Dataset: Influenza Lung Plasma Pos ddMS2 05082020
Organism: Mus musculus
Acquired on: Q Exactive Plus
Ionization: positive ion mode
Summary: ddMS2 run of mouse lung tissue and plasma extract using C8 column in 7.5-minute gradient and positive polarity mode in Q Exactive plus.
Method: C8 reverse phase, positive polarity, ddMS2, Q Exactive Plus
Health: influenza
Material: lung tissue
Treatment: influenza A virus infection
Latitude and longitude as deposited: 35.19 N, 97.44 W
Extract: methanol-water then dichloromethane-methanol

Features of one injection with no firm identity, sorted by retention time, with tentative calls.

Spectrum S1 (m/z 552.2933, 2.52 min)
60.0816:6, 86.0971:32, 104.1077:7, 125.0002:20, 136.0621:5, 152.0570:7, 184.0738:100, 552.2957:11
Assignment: Low-mass fragments fit 104.1077 C5H14NO+, 86.0971 C5H12N+, 60.0816 C3H10N+.

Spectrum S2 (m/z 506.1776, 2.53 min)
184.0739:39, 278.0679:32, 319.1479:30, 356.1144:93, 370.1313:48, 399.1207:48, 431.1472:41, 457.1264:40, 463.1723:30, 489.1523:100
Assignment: Neutral losses: C2H5NO2 to 431.1472.

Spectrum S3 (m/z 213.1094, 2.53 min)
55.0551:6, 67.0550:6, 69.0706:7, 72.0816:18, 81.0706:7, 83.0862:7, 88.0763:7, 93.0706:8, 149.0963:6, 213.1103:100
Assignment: Ion C9H18NaO4+, likely [M+Na]+ of C9H18O4; structure open. Another ion of the same compound would help confirm this. Estimated probability 0.80.
Assigned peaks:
- 213.1103 precursor
- 93.0706 C7H9+
- 83.0862 C6H11+
- 81.0706 C6H9+
- 69.0706 C5H9+
- 67.0550 C5H7+
- 55.0551 C4H7+

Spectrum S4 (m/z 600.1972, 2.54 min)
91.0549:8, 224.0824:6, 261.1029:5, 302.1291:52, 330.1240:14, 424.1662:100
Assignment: [M+H]+ of C32H29N3O9; a weak lead is O=C(O)C1OC(Oc2c(Cc3ccc(O)cc3)nc3c(Cc4ccccc4)nc(-c4ccc(O)cc4)cn23)C(O)C(O)C1O or something close to it. Estimated probability 0.51.
Assigned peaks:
- 424.1662 C26H22N3O3+
- 330.1240 C17H18N2O5+•
- 302.1291 C19H16N3O+
- 261.1029 C17H13N2O+
- 224.0824 C13H10N3O+
- 91.0549 C7H7+
Candidates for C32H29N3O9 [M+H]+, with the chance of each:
- O=C(O)C1OC(Oc2c(Cc3ccc(O)cc3)nc3c(Cc4ccccc4)nc(-c4ccc(O)cc4)cn23)C(O)C(O)C1O, p=39%
- other, p=61%

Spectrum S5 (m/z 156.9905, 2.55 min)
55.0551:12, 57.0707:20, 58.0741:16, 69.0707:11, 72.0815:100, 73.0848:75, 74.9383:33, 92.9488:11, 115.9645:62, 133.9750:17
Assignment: No confident match or formula.

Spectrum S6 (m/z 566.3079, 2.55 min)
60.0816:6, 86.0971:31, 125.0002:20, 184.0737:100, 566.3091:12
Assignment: Best ion formula, uncertain: C24H50NNaO10P+. Another ion of the same compound would help confirm this. Estimated probability 0.67.
Assigned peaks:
- 566.3091 precursor
- 86.0971 C5H12N+
- 60.0816 C3H10N+

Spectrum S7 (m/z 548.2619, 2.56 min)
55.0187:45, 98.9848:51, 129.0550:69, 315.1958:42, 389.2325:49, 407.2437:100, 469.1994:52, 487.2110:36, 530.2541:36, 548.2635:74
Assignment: Best ion formula, uncertain: C25H43NO10P+. Estimated probability 0.75.
Assigned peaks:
- 548.2635 precursor
- 530.2541 C25H41NO9P+ (H2O lost)
- 487.2110 C23H36O9P+ (C2H7NO lost)
- 469.1994 C23H34O8P+ (C2H9NO2 lost)
- 407.2437 C23H35O6+
- 389.2325 C16H38O8P+
- 129.0550 C6H9O3+
- 98.9848 H4O4P+
- 55.0187 C3H3O+

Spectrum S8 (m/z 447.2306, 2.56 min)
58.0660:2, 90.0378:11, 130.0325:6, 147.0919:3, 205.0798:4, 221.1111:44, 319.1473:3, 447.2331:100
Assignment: Ranked ion formulas (unconfirmed): C24H35N2O4S+, score 0.62. The first would be C24H34N2O4S as [M+H]+. If C24H35N2O4S+: fragment formulas: 221.1111 C12H17N2S+, 205.0798 C11H13N2S+, 147.0919 C9H11N2+, 130.0325 C5H8NOS+, 90.0378 C3H8NS+, 58.0660 C3H8N+.
